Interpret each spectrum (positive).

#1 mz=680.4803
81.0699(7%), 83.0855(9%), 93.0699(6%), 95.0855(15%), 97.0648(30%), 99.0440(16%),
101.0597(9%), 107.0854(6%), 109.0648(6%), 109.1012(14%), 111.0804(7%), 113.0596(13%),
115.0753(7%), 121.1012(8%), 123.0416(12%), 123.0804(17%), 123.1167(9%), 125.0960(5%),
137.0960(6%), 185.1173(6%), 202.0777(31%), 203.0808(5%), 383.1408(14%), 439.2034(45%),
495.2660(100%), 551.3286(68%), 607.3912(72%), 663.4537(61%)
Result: Losses from the precursor: NH3 to 663.4537. Assigned ions: 607.3912 C38H56O4P+, 495.2660 C30H40O4P+. Tentative composition C42H67NO4P+. Likely class: Organic phosphoric acids and derivatives. Elutes at 714 s.

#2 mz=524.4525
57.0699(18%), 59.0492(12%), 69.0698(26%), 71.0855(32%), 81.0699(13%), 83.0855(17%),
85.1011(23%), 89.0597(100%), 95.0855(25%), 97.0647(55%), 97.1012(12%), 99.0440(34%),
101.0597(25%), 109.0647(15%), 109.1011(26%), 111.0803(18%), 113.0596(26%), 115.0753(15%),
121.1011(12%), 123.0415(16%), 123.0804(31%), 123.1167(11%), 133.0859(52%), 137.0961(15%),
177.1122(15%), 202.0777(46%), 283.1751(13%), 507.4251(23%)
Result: Losses from the precursor: NH3 to 507.4251. Main product ions: 113.0596 C6H9O2+, 109.1011 C8H13+, 99.0440 C5H7O2+, 97.0647 C6H9O+, 71.0855 C5H11+, 69.0698 C5H9+. Tentatively CCCCCCCCCCCCCCCCOCCOCCOCCOCCOCCOCCO or a related isomer (C28H58O7, [M+NH4]+). Elutes at 722 s.
Candidates for C28H58O7 [M+NH4]+, with the chance of each: 0.30 CCCCCCCCCCCCCCCCOCCOCCOCCOCCOCCOCCO | 0.70 not listed

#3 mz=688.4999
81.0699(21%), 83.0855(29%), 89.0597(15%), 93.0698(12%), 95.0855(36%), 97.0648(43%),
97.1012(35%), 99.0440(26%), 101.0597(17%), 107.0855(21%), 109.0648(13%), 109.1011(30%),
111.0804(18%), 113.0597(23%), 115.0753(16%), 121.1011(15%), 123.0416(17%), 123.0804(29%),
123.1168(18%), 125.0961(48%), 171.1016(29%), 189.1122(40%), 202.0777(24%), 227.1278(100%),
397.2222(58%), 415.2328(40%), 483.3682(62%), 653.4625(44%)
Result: Losses from the precursor: H2O + NH3 to 653.4625. Assigned ions: 653.4625 C37H65O9+, 483.3682 C28H51O6+, 227.1278 C12H19O4+, 125.0961 C8H13O+. Tentative composition C37H70NO10+. Elutes at 709 s.

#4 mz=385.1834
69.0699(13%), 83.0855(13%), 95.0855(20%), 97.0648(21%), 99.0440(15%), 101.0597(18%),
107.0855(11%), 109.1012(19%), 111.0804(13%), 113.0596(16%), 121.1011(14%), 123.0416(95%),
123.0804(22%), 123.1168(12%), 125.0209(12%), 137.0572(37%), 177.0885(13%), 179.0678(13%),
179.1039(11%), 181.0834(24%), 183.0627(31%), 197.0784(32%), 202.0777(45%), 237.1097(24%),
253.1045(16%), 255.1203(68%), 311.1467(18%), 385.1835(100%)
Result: Fragment formulas: 255.1203 C11H20NaO5+, 123.0416 C5H8NaO2+. Tentative composition C17H30NaO8+. Elutes at 709 s.

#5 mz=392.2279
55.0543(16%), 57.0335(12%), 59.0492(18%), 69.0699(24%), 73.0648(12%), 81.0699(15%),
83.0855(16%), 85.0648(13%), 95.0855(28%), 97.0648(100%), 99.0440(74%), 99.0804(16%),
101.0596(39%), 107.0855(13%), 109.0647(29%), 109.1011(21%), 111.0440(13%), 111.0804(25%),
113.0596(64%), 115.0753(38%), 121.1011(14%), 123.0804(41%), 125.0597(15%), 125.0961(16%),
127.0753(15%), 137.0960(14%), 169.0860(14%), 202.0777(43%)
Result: Fragments: 115.0753 C6H11O2+, 113.0596 C6H9O2+, 109.0647 C7H9O+, 101.0596 C5H9O2+, 99.0440 C5H7O2+, 97.0648 C6H9O+. Likely formula C18H30O8 ([M+NH4]+, ion C18H34NO8+). Elutes at 716 s.

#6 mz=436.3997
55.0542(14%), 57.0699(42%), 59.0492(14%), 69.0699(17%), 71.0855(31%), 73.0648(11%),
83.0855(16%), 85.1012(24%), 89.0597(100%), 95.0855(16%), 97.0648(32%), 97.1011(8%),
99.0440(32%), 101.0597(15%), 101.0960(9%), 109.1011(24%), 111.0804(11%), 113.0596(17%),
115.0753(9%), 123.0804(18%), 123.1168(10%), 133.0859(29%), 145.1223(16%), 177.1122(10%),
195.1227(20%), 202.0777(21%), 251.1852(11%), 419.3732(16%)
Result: Losses from the precursor: NH3 to 419.3732. Tentatively 2-[2-[2-(2-hexadecoxyethoxy)ethoxy]ethoxy]ethanol, CCCCCCCCCCCCCCCCOCCOCCOCCOCCO or a related isomer (C24H50O5, [M+NH4]+). Likely class: Organooxygen compounds. This scan alone may not settle the call. Elutes at 723 s.
Candidates for C24H50O5 [M+NH4]+, with the chance of each: 0.38 2-[2-[2-(2-hexadecoxyethoxy)ethoxy]ethoxy]ethanol, CCCCCCCCCCCCCCCCOCCOCCOCCOCCO | 0.62 not listed

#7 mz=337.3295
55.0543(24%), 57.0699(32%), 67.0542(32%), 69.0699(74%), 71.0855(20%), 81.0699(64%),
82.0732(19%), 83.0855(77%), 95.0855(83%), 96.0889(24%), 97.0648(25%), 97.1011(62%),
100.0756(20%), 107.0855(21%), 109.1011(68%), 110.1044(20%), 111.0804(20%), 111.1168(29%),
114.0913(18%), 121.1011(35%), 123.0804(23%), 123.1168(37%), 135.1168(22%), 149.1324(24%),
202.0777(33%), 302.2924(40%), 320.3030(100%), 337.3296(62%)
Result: Losses from the precursor: NH3 to 320.3030, H2O + NH3 to 302.2924. Tentative composition C22H42NO+. The selected precursor is its M+1 isotope peak. Elutes at 716 s.

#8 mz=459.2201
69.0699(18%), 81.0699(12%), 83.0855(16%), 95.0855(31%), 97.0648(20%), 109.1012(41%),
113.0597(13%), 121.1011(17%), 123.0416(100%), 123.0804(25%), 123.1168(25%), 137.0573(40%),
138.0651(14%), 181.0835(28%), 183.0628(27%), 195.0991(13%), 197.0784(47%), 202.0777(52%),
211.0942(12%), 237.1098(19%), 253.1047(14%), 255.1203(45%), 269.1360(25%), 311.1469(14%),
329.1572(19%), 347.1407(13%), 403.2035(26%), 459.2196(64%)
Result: Main product ions: 255.1203 C11H20NaO5+, 197.0784 C8H14NaO4+, 137.0573 C6H10NaO2+, 123.0416 C5H8NaO2+, 109.1012 C8H13+, 95.0855 C7H11+. Likely formula C20H36O10 ([M+Na]+, ion C20H36NaO10+). Elutes at 723 s.

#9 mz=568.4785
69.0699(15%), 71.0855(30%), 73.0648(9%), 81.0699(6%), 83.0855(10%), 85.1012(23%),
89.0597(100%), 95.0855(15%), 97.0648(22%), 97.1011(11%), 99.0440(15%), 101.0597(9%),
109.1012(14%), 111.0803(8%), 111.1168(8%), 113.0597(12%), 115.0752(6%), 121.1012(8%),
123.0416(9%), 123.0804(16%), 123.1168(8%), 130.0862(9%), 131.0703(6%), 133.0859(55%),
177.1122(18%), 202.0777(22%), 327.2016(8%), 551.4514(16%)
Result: Losses from the precursor: NH3 to 551.4514. Assigned ions: 551.4514 C30H63O8+, 99.0440 C5H7O2+, 97.0648 C6H9O+, 95.0855 C7H11+, 85.1012 C6H13+, 71.0855 C5H11+. Likely formula C30H62O8 ([M+NH4]+, ion C30H66NO8+). Likely class: Organooxygen compounds. Elutes at 720 s.
Candidates for C30H62O8 [M+NH4]+, with the chance of each: 0.45 CCCCCCCCCCCCCCCCOCCOCCOCCOCCOCCOCCOCCO | 0.06 CCCCCCCCOCCOCCOCCOCCOCCOCCOCCOCCCCCCCC | 0.03 CCCCCCCCCCCCOCCOCCOCCOCCOCCOCCOCCCCCCO | 0.46 not listed

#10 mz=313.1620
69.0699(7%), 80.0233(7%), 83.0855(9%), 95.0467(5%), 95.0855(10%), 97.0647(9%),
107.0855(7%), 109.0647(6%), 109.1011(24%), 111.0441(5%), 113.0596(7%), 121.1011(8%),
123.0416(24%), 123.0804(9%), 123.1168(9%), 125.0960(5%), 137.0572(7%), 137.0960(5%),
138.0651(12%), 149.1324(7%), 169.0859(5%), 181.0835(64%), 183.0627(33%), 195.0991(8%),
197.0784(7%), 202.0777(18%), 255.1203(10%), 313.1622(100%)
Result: Fragments: 183.0627 C7H12NaO4+, 181.0835 C8H14NaO3+, 123.0416 C5H8NaO2+. Likely formula C14H26O6 ([M+Na]+, ion C14H26NaO6+). Elutes at 710 s.

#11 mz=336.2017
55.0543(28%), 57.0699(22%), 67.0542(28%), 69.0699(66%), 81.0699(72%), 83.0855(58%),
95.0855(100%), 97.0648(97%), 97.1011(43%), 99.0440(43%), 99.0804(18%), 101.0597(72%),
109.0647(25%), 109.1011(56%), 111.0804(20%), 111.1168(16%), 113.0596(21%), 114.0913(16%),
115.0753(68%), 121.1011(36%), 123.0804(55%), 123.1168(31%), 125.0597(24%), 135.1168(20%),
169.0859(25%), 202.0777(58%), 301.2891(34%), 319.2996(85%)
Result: Fragment formulas: 115.0753 C6H11O2+, 101.0597 C5H9O2+, 97.0648 C6H9O+, 95.0855 C7H11+, 81.0699 C6H9+, 69.0699 C5H9+. Likely formula C15H26O7 ([M+NH4]+, ion C15H30NO7+). Elutes at 724 s.

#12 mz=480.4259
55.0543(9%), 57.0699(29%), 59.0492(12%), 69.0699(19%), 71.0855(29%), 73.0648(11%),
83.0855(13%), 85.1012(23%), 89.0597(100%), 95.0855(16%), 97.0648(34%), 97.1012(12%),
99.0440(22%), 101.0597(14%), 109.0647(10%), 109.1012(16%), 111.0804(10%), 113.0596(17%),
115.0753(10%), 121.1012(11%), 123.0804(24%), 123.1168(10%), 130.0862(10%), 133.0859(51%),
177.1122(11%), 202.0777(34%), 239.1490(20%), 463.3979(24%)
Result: Tentatively 2-[2-[2-[2-(2-hexadecoxyethoxy)ethoxy]ethoxy]ethoxy]ethanol, CCCCCCCCCCCCCCCCOCCOCCOCCOCCOCCO or a related isomer (C26H54O6, [M+NH4]+). Elutes at 722 s.
Candidates for C26H54O6 [M+NH4]+, with the chance of each: 0.41 2-[2-[2-[2-(2-hexadecoxyethoxy)ethoxy]ethoxy]ethoxy]ethanol, CCCCCCCCCCCCCCCCOCCOCCOCCOCCOCCO | 0.59 not listed

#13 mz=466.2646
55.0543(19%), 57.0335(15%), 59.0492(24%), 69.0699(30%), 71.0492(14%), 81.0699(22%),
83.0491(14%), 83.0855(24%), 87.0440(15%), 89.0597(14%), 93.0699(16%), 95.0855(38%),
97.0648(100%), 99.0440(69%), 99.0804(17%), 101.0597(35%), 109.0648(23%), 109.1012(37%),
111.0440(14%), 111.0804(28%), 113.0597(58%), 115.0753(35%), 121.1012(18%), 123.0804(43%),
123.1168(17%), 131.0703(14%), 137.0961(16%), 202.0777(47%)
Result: Main product ions: 99.0440 C5H7O2+, 97.0648 C6H9O+. Likely formula C21H36O10 ([M+NH4]+, ion C21H40NO10+). Elutes at 712 s.

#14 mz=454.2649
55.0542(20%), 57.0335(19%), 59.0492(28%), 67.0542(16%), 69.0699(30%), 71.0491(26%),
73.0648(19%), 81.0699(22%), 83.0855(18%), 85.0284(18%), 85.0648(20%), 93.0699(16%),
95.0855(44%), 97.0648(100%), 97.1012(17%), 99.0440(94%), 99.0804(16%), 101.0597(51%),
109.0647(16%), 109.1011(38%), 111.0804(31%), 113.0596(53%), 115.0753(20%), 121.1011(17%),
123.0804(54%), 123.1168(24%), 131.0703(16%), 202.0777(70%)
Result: Fragments: 113.0596 C6H9O2+, 101.0597 C5H9O2+, 99.0440 C5H7O2+, 97.0648 C6H9O+. Likely formula C20H36O10 ([M+NH4]+, ion C20H40NO10+). Elutes at 711 s.

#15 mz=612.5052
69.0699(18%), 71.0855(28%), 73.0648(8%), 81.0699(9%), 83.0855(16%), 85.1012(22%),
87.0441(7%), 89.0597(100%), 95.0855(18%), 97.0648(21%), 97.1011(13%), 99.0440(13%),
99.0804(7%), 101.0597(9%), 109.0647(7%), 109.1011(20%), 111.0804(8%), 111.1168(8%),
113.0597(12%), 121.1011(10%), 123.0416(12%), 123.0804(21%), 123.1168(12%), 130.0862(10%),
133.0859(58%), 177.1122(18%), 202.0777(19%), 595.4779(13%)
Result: Losses from the precursor: NH3 to 595.4779. Fragments: 109.1011 C8H13+, 97.0648 C6H9O+, 95.0855 C7H11+, 85.1012 C6H13+, 71.0855 C5H11+, 69.0699 C5H9+. Tentatively CCCCCCCCCCCCCCCCOCCOCCOCCOCCOCCOCCOCCOCCO or a related isomer (C32H66O9, [M+NH4]+). Elutes at 719 s.
Candidates for C32H66O9 [M+NH4]+, with the chance of each: 0.17 CCCCCCCCCCCCCCCCOCCOCCOCCOCCOCCOCCOCCOCCO | 0.83 not listed

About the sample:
Instrument: Orbitrap Exploris 120
Preparation in this study: Positive mode LC-MS/MS on an Orbitrap Exploris 120, data-dependent MS2 acquisition.
Method: positive mode, MS2, Orbitrap Exploris 120
Material: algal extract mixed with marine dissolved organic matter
Study: DOM Interlab LCMS Study - Lab 19
